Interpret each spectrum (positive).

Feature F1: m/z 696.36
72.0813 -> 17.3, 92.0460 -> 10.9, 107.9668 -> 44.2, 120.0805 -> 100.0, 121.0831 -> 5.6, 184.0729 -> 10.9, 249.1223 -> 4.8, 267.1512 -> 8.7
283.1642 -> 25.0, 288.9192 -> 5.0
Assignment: Low-mass fragments fit 120.0805 C8H10N+, 72.0813 C4H10N+. Commonly read as 120.0805 (phenylalanine immonium), though other structures fit. Eluted at 829 s.

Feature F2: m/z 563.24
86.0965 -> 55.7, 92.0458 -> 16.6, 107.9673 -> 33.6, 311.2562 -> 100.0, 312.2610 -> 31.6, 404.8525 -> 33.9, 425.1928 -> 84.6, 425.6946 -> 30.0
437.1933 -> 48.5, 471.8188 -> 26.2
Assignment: Low-mass fragments fit 86.0965 C5H12N+. Commonly read as 86.0965 (leucine or isoleucine immonium), though other structures fit. Eluted at 733 s.

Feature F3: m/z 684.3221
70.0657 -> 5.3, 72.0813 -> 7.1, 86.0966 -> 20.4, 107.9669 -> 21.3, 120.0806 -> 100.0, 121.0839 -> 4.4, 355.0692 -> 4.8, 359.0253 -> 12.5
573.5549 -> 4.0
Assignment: Low-mass fragments fit 120.0806 C8H10N+, 86.0966 C5H12N+, 72.0813 C4H10N+. Commonly read as 120.0806 (phenylalanine immonium), 86.0966 (leucine or isoleucine immonium), though other structures fit. Eluted at 752 s.

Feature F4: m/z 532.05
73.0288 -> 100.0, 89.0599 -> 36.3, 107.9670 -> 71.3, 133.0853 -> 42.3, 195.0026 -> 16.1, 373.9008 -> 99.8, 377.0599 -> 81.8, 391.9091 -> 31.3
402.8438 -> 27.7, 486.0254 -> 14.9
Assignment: Low-mass fragments fit 89.0599 C4H9O2+, 73.0288 C3H5O2+. Commonly read as 89.0599 (polyethylene glycol unit), though other structures fit. Eluted at 807 s.

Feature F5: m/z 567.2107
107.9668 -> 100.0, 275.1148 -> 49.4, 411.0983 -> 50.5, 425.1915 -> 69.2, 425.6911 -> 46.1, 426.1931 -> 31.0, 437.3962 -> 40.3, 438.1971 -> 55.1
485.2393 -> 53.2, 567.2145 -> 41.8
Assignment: Unassigned. Eluted at 816 s.

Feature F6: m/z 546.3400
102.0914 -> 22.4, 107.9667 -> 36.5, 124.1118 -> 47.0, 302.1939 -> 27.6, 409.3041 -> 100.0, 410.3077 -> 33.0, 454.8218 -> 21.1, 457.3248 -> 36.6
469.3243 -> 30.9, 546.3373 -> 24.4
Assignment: Low-mass fragments fit 124.1118 C8H14N+. Eluted at 750 s.

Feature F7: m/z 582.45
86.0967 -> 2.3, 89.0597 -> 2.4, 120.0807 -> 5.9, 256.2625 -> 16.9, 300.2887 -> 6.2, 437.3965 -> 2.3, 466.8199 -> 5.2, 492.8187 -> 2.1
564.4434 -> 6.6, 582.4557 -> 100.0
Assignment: Low-mass fragments fit 120.0807 C8H10N+, 89.0597 C4H9O2+, 86.0967 C5H12N+. Commonly read as 120.0807 (phenylalanine immonium), though other structures fit. Eluted at 772 s.

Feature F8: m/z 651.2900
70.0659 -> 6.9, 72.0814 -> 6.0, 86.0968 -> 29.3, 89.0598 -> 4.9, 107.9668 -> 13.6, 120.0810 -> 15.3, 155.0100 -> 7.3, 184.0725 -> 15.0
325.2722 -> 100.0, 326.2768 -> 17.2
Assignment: Low-mass fragments fit 120.0810 C8H10N+, 86.0968 C5H12N+, 70.0659 C4H8N+. Commonly read as 120.0810 (phenylalanine immonium), though other structures fit. Eluted at 740 s.

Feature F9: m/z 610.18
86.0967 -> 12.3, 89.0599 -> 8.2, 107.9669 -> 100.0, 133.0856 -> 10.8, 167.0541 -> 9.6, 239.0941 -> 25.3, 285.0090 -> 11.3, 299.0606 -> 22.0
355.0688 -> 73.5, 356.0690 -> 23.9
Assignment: Reads as siloxane background ion. Confidence 0.95. Eluted at 792 s.

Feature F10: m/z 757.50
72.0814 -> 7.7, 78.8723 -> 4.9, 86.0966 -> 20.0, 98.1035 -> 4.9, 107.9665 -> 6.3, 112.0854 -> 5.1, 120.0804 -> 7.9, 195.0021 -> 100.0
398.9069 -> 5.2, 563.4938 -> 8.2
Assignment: Low-mass fragments fit 120.0804 C8H10N+, 86.0966 C5H12N+, 72.0814 C4H10N+. Commonly read as 86.0966 (leucine or isoleucine immonium), though other structures fit. Eluted at 761 s.

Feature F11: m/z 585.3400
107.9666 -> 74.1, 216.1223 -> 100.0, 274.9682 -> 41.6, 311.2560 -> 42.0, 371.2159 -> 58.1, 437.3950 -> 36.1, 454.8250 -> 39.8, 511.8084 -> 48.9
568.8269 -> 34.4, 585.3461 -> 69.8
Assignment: Unassigned. Eluted at 763 s.

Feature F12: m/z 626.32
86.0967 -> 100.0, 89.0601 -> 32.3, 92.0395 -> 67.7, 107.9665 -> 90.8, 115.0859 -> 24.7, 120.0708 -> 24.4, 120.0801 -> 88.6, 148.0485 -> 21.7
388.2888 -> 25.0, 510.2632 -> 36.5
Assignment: Low-mass fragments fit 89.0601 C4H9O2+, 86.0967 C5H12N+. Commonly read as 89.0601 (polyethylene glycol unit), 86.0967 (leucine or isoleucine immonium), though other structures fit. Eluted at 756 s.

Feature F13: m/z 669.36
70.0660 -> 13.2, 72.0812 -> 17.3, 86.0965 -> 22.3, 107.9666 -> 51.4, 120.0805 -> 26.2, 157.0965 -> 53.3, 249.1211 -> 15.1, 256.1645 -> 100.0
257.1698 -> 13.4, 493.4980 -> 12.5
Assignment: Low-mass fragments fit 120.0805 C8H10N+, 86.0965 C5H12N+, 72.0812 C4H10N+. Commonly read as 120.0805 (phenylalanine immonium), 86.0965 (leucine or isoleucine immonium), though other structures fit. Eluted at 762 s.

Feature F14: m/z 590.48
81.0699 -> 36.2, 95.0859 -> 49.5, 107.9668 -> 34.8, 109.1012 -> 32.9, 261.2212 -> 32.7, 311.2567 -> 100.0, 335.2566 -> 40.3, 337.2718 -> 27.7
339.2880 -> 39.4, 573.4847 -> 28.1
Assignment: Low-mass fragments fit 109.1012 C8H13+, 95.0859 C7H11+, 81.0699 C6H9+. Eluted at 817 s.

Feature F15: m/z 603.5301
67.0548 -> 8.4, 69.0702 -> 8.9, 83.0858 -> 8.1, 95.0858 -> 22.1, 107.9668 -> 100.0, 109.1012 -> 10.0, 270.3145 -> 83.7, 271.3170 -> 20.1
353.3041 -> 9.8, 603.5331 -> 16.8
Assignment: Low-mass fragments fit 109.1012 C8H13+, 95.0858 C7H11+, 69.0702 C5H9+. Eluted at 847 s.

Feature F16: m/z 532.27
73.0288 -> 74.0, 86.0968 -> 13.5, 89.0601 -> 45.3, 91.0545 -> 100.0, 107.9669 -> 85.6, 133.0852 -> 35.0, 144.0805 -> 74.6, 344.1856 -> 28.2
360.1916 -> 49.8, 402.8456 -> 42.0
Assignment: Low-mass fragments fit 144.0805 C10H10N+, 91.0545 C7H7+, 73.0288 C3H5O2+. Commonly read as 91.0545 (benzyl or tropylium), though other structures fit. Eluted at 774 s.

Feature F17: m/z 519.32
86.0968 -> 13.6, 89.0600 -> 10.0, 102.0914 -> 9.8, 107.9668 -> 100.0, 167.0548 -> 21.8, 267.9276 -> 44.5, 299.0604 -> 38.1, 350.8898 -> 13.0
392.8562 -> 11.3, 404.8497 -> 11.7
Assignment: Low-mass fragments fit 102.0914 C5H12NO+, 89.0600 C4H9O2+, 86.0968 C5H12N+. Eluted at 761 s.

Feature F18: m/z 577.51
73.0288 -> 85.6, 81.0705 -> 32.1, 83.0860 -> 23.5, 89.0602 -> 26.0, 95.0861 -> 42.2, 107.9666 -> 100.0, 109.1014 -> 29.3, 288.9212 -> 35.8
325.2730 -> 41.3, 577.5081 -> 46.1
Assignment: Low-mass fragments fit 95.0861 C7H11+, 81.0705 C6H9+, 73.0288 C3H5O2+. Eluted at 845 s.

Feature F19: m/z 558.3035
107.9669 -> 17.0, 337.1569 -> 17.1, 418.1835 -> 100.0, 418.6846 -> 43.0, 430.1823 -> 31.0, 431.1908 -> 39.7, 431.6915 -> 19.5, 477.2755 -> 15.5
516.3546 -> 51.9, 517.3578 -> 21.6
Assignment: No annotation. Eluted at 759 s.

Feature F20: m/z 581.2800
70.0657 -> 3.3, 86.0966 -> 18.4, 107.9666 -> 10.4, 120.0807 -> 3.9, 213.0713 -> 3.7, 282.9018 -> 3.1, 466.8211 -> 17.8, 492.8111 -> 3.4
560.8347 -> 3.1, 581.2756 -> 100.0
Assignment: Low-mass fragments fit 120.0807 C8H10N+, 86.0966 C5H12N+, 70.0657 C4H8N+. Commonly read as 120.0807 (phenylalanine immonium), 86.0966 (leucine or isoleucine immonium), 70.0657 (proline immonium), though other structures fit. Eluted at 740 s.

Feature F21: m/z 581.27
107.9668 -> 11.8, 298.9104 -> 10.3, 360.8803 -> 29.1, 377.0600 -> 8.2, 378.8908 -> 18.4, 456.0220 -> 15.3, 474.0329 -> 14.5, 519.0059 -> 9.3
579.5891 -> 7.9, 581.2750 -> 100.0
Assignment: Not annotated. Eluted at 811 s.

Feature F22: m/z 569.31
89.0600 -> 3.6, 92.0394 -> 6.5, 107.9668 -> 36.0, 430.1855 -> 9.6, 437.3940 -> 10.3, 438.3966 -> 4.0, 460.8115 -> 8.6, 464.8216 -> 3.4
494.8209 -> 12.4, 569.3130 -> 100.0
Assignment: Low-mass fragments fit 89.0600 C4H9O2+. Eluted at 786 s.

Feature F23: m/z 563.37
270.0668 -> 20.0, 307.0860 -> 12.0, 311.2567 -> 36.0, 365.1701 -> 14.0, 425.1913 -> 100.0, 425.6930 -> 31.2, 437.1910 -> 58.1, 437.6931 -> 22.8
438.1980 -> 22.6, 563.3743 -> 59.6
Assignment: Unknown. Eluted at 848 s.

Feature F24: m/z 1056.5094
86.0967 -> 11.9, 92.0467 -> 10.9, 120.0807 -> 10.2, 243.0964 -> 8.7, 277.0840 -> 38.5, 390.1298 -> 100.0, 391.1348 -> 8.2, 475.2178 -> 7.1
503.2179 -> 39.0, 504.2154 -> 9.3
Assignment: Low-mass fragments fit 120.0807 C8H10N+, 86.0967 C5H12N+. Eluted at 744 s.

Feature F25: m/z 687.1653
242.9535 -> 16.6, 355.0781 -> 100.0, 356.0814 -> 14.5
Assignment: Not annotated. Eluted at 806 s.

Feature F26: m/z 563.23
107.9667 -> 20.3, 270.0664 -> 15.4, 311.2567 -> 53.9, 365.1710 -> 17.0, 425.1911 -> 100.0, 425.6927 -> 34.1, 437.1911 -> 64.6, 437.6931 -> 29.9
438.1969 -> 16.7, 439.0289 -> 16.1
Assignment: Unassigned. Eluted at 802 s.

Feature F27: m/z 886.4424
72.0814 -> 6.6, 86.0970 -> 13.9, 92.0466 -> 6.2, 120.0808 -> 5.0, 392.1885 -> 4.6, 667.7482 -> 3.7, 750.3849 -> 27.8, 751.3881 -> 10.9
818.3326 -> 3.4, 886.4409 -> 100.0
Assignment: Low-mass fragments fit 120.0808 C8H10N+, 86.0970 C5H12N+, 72.0814 C4H10N+. Commonly read as 120.0808 (phenylalanine immonium), 86.0970 (leucine or isoleucine immonium), though other structures fit. Eluted at 756 s.

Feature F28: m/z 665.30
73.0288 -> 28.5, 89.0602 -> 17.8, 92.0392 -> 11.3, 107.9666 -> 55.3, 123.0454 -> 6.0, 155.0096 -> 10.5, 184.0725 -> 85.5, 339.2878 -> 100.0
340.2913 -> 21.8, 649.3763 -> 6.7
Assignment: Low-mass fragments fit 89.0602 C4H9O2+, 73.0288 C3H5O2+. Commonly read as 89.0602 (polyethylene glycol unit), though other structures fit. Eluted at 842 s.

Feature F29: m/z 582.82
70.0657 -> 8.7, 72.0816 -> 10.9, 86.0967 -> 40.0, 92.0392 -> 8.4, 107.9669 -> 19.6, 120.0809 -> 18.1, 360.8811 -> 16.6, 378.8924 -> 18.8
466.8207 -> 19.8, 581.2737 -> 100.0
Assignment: Low-mass fragments fit 120.0809 C8H10N+, 86.0967 C5H12N+, 72.0816 C4H10N+. Commonly read as 120.0809 (phenylalanine immonium), 86.0967 (leucine or isoleucine immonium), though other structures fit. Eluted at 732 s.

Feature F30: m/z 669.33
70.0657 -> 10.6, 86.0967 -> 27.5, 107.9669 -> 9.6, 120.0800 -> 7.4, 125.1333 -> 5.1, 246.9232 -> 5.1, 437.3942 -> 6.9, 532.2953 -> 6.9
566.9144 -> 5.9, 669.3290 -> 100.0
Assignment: Low-mass fragments fit 125.1333 C9H17+, 86.0967 C5H12N+, 70.0657 C4H8N+. Commonly read as 86.0967 (leucine or isoleucine immonium), 70.0657 (proline immonium), though other structures fit. Eluted at 758 s.

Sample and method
Species: Nostoc punctiforme
Mass spectrometer: Q Exactive
Preparation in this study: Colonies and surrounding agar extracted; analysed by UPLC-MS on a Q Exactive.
Strain: ATCC 29133 (PCC 73102)
Genotype: wild type
Extract: agar surrounding colonies
Dataset: Nostoc punctiforme ATCC 29133
MassIVE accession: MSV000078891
